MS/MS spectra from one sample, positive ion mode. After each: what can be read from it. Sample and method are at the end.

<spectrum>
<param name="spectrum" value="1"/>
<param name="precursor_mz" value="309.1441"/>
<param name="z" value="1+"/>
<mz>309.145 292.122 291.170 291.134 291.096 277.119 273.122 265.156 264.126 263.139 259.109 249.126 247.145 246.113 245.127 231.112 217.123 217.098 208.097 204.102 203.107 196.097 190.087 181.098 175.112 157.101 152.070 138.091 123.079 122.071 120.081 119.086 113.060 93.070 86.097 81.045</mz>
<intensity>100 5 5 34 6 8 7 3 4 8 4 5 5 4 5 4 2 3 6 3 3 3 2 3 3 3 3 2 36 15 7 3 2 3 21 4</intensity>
<assignment>"precursor" "" "" "C15H19N2O4+" "" "C14H17N2O4+" "" "" "" "C14H19N2O3+" "" "" "" "C14H16NO3+" "" "C13H15N2O2+" "C14H17O2+" "" "C11H14NO3+" "C12H14NO2+" "C13H15O2+" "C10H14NO3+" "C11H12NO2+" "C9H13N2O2+" "C12H15O+" "C12H13+" "C8H10NO2+" "C8H12NO+" "" "" "C8H10N+" "C9H11+" "C6H9O2+" "C7H9+" "C5H12N+" "C4H5N2+"</assignment>
</spectrum>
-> Composition C15H21N2O5+; not identified further. Estimated probability 0.98. It comes off at 3.0 min.

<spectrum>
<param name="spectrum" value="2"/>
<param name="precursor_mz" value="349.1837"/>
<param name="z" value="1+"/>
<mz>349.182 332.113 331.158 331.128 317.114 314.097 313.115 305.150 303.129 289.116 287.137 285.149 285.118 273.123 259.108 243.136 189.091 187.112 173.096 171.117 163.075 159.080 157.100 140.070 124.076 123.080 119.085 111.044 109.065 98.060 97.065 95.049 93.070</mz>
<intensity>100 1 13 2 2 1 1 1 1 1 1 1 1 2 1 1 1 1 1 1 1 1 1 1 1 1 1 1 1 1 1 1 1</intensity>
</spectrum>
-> Best ion formula, uncertain: C14H30NaO8+. Another ion of the same compound would help confirm this. It comes off at 3.0 min.

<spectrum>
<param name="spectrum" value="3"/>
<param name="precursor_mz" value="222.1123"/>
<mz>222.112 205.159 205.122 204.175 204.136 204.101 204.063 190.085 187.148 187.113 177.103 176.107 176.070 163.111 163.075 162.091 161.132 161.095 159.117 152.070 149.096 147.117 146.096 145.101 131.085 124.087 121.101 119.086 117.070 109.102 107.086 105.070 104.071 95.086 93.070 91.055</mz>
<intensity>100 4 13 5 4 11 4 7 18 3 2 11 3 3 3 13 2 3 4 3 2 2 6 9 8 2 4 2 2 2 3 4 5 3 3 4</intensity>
<assignment>"precursor" "" "" "" "" "" "" "C11H12NO2+" "" "" "" "C11H14NO+" "C10H10NO2+" "C11H15O+" "C10H11O2+" "C10H12NO+" "" "" "" "C8H10NO2+" "" "C11H15+" "C10H12N+" "" "C10H11+" "" "" "C9H11+" "C9H9+" "C8H13+" "C8H11+" "C8H9+" "C4H10NO2+" "C7H11+" "C7H9+" "C7H7+"</assignment>
</spectrum>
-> Ion C12H16NO3+, likely [M+H]+ of C12H15NO3; structure open. Estimated probability 0.72. It comes off at 3.0 min.

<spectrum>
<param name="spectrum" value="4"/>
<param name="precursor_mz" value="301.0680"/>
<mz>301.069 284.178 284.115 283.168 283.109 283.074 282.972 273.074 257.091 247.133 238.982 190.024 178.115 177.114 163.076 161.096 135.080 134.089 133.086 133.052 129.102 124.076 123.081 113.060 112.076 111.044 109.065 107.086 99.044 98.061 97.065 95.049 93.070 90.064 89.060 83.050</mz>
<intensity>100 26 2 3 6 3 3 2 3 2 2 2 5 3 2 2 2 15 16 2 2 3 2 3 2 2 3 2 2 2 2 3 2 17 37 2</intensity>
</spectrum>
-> Composition C14H14NaO6+; not identified further. Another ion of the same compound would help confirm this. It comes off at 3.1 min.

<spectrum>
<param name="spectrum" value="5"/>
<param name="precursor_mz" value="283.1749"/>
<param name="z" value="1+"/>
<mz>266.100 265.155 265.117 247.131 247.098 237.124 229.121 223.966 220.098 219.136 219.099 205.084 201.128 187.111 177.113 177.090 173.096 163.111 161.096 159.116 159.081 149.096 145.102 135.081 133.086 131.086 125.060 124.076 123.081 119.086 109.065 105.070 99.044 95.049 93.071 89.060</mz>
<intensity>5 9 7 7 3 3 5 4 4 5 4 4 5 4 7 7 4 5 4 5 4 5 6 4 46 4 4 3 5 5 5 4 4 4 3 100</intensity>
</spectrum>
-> Formula candidates: C12H27O7+, score 0.68. If right, neutral C12H26O7, [M+H]+. Under C12H27O7+: main product ions: 163.111 C11H15O+, 131.086 C10H11+, 125.060 C7H9O2+, 119.086 C9H11+, 109.065 C7H9O+, 105.070 C8H9+, 89.060 C4H9O2+. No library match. It comes off at 3.1 min.

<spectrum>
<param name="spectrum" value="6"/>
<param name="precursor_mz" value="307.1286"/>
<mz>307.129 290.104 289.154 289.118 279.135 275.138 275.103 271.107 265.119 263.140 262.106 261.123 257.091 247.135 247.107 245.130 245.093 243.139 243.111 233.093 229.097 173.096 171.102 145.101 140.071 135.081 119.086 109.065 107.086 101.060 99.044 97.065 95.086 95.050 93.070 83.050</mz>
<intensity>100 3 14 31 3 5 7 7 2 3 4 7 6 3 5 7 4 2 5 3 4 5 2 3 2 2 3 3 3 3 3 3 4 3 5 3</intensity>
<assignment>"precursor" "" "" "C15H17N2O4+" "C14H19N2O4+" "" "C14H15N2O4+" "C15H15N2O3+" "C13H17N2O4+" "C14H19N2O3+" "" "C14H17N2O3+" "C14H13N2O3+" "" "C13H15N2O3+" "" "C13H13N2O3+" "" "" "C12H13N2O3+" "C13H13N2O2+" "" "C9H15O3+" "" "C7H10NO2+" "" "C9H11+" "C7H9O+" "C8H11+" "C5H9O2+" "C5H7O2+" "C6H9O+" "C7H11+" "C6H7O+" "C7H9+" "C5H7O+"</assignment>
</spectrum>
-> Ion C15H19N2O5+, likely [M+H]+ of C15H18N2O5; structure open. Estimated probability 0.84. It comes off at 3.1 min.
Chance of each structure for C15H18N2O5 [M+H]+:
- 13% COC1=C(C)C(=O)C2=C(C1=O)C(CO)C1(O)C3C(CN21)N3C (in silico)
- 9% COC1=C(C)C(=O)C2=C(C1=O)C1CN(C)C(=O)C(C2O)N1C
- 78% other

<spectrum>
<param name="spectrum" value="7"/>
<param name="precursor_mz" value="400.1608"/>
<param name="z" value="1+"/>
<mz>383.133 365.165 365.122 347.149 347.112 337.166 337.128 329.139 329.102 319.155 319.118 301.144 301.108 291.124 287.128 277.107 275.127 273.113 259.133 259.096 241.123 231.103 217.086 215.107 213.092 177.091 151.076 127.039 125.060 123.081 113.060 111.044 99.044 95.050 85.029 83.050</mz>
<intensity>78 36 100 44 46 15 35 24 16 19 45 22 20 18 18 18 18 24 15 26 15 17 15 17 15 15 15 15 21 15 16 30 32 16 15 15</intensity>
<assignment>"C18H23O9+" "" "" "" "C18H19O7+" "" "C17H21O7+" "" "C18H17O6+" "" "C17H19O6+" "" "C17H17O5+" "C16H19O5+" "C17H19O4+" "C15H17O5+" "" "C16H17O4+" "C16H19O3+" "C15H15O4+" "C16H17O2+" "" "C13H13O3+" "C14H15O2+" "C14H13O2+" "C11H13O2+" "C9H11O2+" "C6H7O3+" "C7H9O2+" "" "C6H9O2+" "C6H7O2+" "C5H7O2+" "C6H7O+" "C4H5O2+" "C5H7O+"</assignment>
</spectrum>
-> Ion C18H26NO9+, likely [M+NH4]+ of C18H22O9; structure open. Estimated probability 0.91. It comes off at 3.1 min.

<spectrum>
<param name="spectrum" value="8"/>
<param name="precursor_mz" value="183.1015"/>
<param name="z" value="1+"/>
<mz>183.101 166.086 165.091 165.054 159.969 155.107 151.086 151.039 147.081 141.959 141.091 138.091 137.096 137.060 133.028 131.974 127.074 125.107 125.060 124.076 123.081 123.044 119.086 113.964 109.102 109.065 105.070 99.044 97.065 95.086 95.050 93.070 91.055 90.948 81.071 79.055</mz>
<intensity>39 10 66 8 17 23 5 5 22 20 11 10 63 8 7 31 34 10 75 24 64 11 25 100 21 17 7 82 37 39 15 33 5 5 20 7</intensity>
<assignment>"precursor" "" "C10H13O2+" "" "" "C9H15O2+" "" "" "C10H11O+" "" "C8H13O2+" "" "C9H13O+" "C8H9O2+" "" "" "" "" "C7H9O2+" "" "" "C7H7O2+" "C9H11+" "" "C8H13+" "C7H9O+" "C8H9+" "C5H7O2+" "C6H9O+" "C7H11+" "C6H7O+" "C7H9+" "C7H7+" "" "C6H9+" "C6H7+"</assignment>
</spectrum>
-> Ion C10H15O3+, likely [M+H]+ of C10H14O3; structure open. Estimated probability 0.83. It comes off at 3.2 min.

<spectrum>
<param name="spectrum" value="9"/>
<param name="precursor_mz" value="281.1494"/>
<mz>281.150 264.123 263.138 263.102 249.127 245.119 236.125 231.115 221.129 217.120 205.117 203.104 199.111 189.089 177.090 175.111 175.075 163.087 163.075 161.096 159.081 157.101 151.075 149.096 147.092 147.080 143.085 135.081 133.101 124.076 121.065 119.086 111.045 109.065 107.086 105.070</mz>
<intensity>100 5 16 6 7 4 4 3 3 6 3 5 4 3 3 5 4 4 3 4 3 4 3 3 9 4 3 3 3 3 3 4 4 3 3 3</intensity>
<assignment>"precursor" "C14H18NO4+" "" "" "" "" "" "" "C12H17N2O2+" "" "C8H17N2O4+" "" "" "" "C11H13O2+" "C12H15O+" "C11H11O2+" "C9H11N2O+" "C10H11O2+" "" "C11H11O+" "C12H13+" "C9H11O2+" "" "C9H11N2+" "C10H11O+" "C11H11+" "" "" "C7H10NO+" "C8H9O+" "C9H11+" "C6H7O2+" "C7H9O+" "C8H11+" "C8H9+"</assignment>
</spectrum>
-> Composition C14H21N2O4+; not identified further. Estimated probability 0.93. It comes off at 3.2 min.

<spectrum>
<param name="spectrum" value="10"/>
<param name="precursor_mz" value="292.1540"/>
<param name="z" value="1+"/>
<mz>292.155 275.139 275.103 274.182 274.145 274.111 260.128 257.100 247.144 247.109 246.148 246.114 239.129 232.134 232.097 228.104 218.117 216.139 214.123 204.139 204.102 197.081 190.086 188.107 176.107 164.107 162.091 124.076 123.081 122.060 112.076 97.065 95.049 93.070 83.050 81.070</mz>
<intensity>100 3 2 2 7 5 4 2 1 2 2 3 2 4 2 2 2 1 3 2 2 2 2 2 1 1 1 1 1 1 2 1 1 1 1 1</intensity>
<assignment>"precursor" "" "" "" "" "" "C15H18NO3+" "" "" "" "" "" "C13H19O4+" "C14H18NO2+" "C13H14NO3+" "" "C13H16NO2+" "C14H18NO+" "C14H16NO+" "C13H18NO+" "C12H14NO2+" "C10H13O4+" "C11H12NO2+" "C12H14NO+" "C11H14NO+" "C10H14NO+" "C10H12NO+" "C7H10NO+" "" "C7H8NO+" "C6H10NO+" "C6H9O+" "C6H7O+" "C7H9+" "C5H7O+" "C6H9+"</assignment>
</spectrum>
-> Ion C16H22NO4+, likely [M+H]+ of C16H21NO4; structure open. Estimated probability 0.75. It comes off at 3.2 min.
Chance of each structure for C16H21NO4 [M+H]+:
- 19% 4-cyano-4-(3,4-dimethoxyphenyl)-5-methylhexanoic acid, COc1ccc(C(C#N)(CCC(=O)O)C(C)C)cc1OC
- 81% other

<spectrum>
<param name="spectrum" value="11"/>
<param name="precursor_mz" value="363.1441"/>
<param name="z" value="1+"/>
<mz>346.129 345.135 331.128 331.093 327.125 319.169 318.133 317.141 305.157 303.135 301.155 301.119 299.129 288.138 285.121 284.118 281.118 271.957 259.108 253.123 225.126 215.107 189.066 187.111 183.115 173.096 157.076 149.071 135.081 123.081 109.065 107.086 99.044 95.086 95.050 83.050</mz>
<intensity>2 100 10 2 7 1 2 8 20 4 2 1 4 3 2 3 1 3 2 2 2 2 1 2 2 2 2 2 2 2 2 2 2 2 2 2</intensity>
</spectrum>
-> Mass differences fit H2O to 345.135. Formula candidates: C20H19N4O3+, score 0.11. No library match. It comes off at 3.3 min.

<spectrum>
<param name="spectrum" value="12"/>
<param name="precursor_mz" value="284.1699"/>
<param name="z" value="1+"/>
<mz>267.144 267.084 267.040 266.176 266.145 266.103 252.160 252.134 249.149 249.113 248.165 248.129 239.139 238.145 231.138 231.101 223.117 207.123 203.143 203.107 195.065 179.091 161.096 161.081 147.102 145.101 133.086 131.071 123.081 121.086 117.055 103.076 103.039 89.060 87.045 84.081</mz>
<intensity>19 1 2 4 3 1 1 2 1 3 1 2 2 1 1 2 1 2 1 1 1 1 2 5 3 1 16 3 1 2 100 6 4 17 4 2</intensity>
<assignment>"C11H23O7+" "" "" "" "" "" "" "" "" "" "" "" "" "" "" "" "" "" "" "" "" "" "" "" "" "" "" "" "" "" "C5H9O3+" "C5H11O2+" "C4H7O3+" "C4H9O2+" "" ""</assignment>
</spectrum>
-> [M+NH4]+ of C11H22O7; best candidate, uncertain: COC(=O)COCCOCCOCCOCCO. Estimated probability 0.68. It comes off at 3.4 min.
Chance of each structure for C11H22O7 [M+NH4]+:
- 68% COC(=O)COCCOCCOCCOCCO
- 32% other

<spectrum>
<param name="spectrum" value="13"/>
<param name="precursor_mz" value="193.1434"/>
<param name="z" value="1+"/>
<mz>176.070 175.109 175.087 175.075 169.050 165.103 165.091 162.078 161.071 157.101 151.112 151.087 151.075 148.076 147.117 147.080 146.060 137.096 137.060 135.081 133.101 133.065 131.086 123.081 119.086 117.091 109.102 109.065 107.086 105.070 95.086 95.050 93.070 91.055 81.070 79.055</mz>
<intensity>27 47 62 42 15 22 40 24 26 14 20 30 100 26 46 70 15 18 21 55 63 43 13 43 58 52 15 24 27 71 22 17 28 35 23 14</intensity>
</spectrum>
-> Small ions: 117.091 C6H13O2+. No confident formula. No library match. It comes off at 3.5 min.

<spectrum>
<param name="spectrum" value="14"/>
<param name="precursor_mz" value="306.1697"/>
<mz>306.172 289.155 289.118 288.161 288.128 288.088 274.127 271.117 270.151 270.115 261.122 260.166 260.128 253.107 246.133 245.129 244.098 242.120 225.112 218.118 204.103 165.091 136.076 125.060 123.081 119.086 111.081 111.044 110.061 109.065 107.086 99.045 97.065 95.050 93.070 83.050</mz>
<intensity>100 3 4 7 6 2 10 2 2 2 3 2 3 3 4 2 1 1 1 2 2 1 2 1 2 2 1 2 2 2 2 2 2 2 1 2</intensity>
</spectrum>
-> Best ion formula, uncertain: C17H24NO4+. It comes off at 3.5 min.

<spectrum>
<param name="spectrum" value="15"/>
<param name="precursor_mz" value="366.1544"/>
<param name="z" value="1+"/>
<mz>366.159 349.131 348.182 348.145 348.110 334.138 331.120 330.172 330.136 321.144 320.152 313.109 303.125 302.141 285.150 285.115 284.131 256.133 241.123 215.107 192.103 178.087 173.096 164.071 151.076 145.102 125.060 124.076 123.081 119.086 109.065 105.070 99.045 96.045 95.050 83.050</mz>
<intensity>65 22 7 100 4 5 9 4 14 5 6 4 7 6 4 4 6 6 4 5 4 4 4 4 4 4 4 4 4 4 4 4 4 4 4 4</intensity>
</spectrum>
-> Mass differences fit H2O to 348.145. Formula candidates: C18H24NO7+, score 0.90. If right, neutral C18H23NO7, [M+H]+. Under C18H24NO7+: main product ions: 348.145 C18H22NO6+, 256.133 C16H18NO2+, 215.107 C14H15O2+, 119.086 C9H11+, 109.065 C7H9O+, 96.045 C5H6NO+, 95.050 C6H7O+, 83.050 C5H7O+. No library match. It comes off at 3.5 min.

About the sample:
Source given for the study: environmental samples
MS platform: Q Exactive
Preparation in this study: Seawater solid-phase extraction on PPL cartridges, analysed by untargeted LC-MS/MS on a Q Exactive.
Extract: PPL solid-phase extraction
Material: coastal sea water DOM
Data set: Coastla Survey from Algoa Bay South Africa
